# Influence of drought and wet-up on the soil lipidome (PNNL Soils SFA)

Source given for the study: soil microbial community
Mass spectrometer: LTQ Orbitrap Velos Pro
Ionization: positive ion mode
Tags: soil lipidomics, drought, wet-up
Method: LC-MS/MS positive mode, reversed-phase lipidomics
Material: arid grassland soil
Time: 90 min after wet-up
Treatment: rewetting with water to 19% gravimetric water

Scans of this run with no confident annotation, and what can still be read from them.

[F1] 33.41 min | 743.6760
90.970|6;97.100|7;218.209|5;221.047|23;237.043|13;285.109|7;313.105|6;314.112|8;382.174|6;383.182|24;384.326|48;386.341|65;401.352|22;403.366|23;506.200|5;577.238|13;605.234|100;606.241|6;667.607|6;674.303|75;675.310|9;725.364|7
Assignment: Ion formula probably C49H88N2NaO+. This scan alone may not settle the call.

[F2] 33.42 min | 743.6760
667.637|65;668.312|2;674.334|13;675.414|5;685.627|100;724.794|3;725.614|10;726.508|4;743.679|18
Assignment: Ion formula probably C49H88N2NaO+. This scan alone may not settle the call. Confidence 0.80.
Assigned peaks: 685.627 = C47H82NaO+ (loss of C2H6N2) | 743.679 = C49H88N2NaO+ precursor

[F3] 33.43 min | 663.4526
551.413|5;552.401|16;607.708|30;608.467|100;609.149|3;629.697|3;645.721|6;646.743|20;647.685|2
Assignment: The ion is C42H64O4P+. This scan alone may not settle the call. Some main peaks are unassigned, so the spectrum may be mixed.
